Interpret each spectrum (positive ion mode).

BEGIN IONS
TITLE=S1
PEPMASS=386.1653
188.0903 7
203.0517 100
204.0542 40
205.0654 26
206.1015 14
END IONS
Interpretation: Neutral losses: C6H12O6 to 206.1015. Observed at 15 s.

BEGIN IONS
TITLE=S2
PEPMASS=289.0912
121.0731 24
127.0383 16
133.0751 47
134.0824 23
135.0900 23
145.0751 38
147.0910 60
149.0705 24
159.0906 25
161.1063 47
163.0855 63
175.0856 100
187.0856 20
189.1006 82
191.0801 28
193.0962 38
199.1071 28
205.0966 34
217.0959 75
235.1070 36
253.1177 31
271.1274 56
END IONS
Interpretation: Ion formula probably C12H17O8+. This scan alone may not settle the call. Some main peaks are unassigned, so the spectrum may be mixed. Observed at 22 s.

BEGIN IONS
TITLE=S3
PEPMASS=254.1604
70.0644 4 C4H8N+
98.0597 14 C5H8NO+
120.0806 4 C8H10N+
122.0957 5 C8H12N+
125.0698 21 C6H9N2O+
152.1054 5 C9H14NO+
167.1167 28 C9H15N2O+ (C2H5N3O lost)
169.1322 12 C9H17N2O+ (C2H3N3O lost)
195.1124 100 C10H15N2O2+ (CH5N3 lost)
196.1143 8
197.1281 20 C10H17N2O2+ (CH3N3 lost)
254.1593 8 C11H20N5O2+ precursor
END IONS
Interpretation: Tentatively Verpacamide A, NC(N)=NCCCC1NC(=O)C2CCCN2C1=O or a related isomer (C11H19N5O2, [M+H]+). (p = 0.66). Observed at 29 s.
Ranked candidates for C11H19N5O2 [M+H]+: Verpacamide A, NC(N)=NCCCC1NC(=O)C2CCCN2C1=O, p=0.66; none of these, p=0.34

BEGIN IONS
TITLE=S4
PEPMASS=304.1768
91.0533 8 C7H7+
98.0582 16 C5H8NO+
120.0788 18 C8H10N+
172.1133 5
175.0862 11 C10H11N2O+
200.1065 22 C13H14NO+
217.1328 46 C13H17N2O+ (C2H5N3O lost)
218.1361 10
245.1278 100 C14H17N2O2+ (CH5N3 lost)
246.1302 16
287.1480 5 C15H19N4O2+ (NH3 lost)
304.1759 20 C15H22N5O2+ precursor
END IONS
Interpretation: [M+H]+ of C15H21N5O2; probably N=C(N)NCCCC1NC(=O)C(Cc2ccccc2)NC1=O or a near isomer. (p = 0.79). Observed at 58 s.
Ranked candidates for C15H21N5O2 [M+H]+: N=C(N)NCCCC1NC(=O)C(Cc2ccccc2)NC1=O, p=0.79; none of these, p=0.21

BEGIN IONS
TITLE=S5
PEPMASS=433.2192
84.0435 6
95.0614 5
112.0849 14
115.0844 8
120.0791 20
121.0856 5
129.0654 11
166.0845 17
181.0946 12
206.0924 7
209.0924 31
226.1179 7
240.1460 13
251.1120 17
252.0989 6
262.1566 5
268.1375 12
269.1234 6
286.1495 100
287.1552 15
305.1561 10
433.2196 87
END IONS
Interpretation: Low-mass fragments fit 121.0856 C5H13O3+, 115.0844 C5H11N2O+, 84.0435 C4H6NO+. Observed at 176 s.

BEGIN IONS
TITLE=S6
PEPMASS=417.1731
127.0384 2 C6H7O3+
157.0139 2
169.0490 2 C8H9O4+
185.0413 3 C6H10NaO5+
273.1305 3
287.0705 2 C10H16NaO8+
289.1005 2
307.1056 3
329.0797 3 C12H18NaO9+ (C5H12O lost)
349.1009 2
355.1718 12 C16H28NaO7+ (CH2O3 lost)
356.1729 4
357.1559 5
358.1564 2
399.1596 4 C17H28NaO9+ (H2O lost)
417.1729 100 C17H30NaO10+ precursor
END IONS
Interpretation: Tentatively CCCC(C)OC1OC(COC(=O)CC(C)(O)CC(=O)O)C(O)C(O)C1O or a related isomer (C17H30O10, [M+Na]+). (p = 0.60). Observed at 234 s.
Ranked candidates for C17H30O10 [M+Na]+: CCCC(C)OC1OC(COC(=O)CC(C)(O)CC(=O)O)C(O)C(O)C1O, p=0.60; none of these, p=0.40

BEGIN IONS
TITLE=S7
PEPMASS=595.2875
98.9842 7 H4O4P+
119.0837 5 C9H11+
155.0108 11
173.0194 5 C3H10O6P+
261.0340 4 C6H14O9P+
261.2186 7 C18H29O+
335.0738 6
335.2574 100 C21H35O3+
336.2621 23
437.1952 7
END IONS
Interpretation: Probably LPI 18:3, C27H47O12P, as [M+H]+. (p = 0.78). Observed at 377 s.

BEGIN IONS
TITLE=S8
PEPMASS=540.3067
104.1064 17 C5H14NO+
146.9789 11
335.2574 9
336.2589 4
481.2322 100 C23H39NaO7P+ (C3H9N lost)
482.2378 26
483.2367 5
540.3033 8 C26H48NNaO7P+ precursor
END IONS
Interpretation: Ion C26H48NNaO7P+, likely [M+Na]+ of C26H48NO7P; structure open. (p = 0.95). Observed at 392 s.

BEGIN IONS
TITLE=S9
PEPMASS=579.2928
95.0870 7
98.9825 16 H4O4P+
109.0983 7
121.0999 4 C9H13+
123.1163 4 C9H15+
155.0094 100 C3H8O5P+
245.2260 9 C18H29+
246.2305 4
263.2365 27 C18H31O+
264.2415 5
317.0628 7
337.2722 39 C21H37O3+
338.2757 10
END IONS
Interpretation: Ion formula probably C27H48O11P+. (p = 0.80). Observed at 394 s.

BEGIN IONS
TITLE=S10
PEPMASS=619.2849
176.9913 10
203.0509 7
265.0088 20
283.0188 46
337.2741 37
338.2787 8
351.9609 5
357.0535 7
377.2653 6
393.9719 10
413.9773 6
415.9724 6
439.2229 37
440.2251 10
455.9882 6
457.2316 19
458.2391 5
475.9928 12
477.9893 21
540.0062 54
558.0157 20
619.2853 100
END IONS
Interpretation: Composition C27H49NaO12P+; not identified further. Observed at 394 s.

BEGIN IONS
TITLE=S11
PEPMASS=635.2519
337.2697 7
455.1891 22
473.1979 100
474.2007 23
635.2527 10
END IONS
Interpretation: Neutral losses: C6H10O5 to 473.1979. Observed at 396 s.

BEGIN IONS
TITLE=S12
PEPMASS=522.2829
88.0388 8 C3H6NO2+
95.0860 4 C7H11+
98.9828 10 H4O4P+
106.0447 4
135.1196 5
155.0090 15 C3H8O5P+
173.0210 14
242.0497 4
263.2395 14
337.2723 100 C21H37O3+
338.2764 17
339.2801 5
350.2669 16 C21H36NO3+
END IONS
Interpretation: Probably LPS 18:2, C24H44NO9P, as [M+H]+. (p = 0.72). Observed at 400 s.

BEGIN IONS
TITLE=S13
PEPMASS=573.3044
155.0093 14 C3H8O5P+
313.2733 100 C19H37O3+
314.2769 21
END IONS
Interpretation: Probably LPI 16:0, C25H49O12P, as [M+H]+. (p = 0.90). Observed at 406 s.

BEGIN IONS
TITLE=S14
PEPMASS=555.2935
95.0842 4 C7H11+
98.9833 18 H4O4P+
155.0095 100 C3H8O5P+
156.0136 5
239.2367 13 C16H31O+
240.2383 5
313.2737 23
314.2742 5
317.0617 8 C9H18O10P+
393.2370 4 C19H38O6P+
473.2004 15
END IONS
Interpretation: Probably LPI 16:0, C25H49O12P, as [M+H-H2O]+. (p = 0.74). Observed at 406 s.

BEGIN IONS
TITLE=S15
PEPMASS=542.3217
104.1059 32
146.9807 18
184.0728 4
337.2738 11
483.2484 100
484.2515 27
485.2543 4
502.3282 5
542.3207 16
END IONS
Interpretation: Composition C26H50NNaO7P+; not identified further. Observed at 410 s.

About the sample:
Source given for the study: food metagenome
MS platform: maXis
Preparation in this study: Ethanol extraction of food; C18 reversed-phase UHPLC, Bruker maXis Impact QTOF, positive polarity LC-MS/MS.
Extract: ethanol
Method: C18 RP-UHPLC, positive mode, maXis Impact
Material: MILKY_WAY_Bar
Dataset: GFOP - Food - Plate23 candy complex
Repository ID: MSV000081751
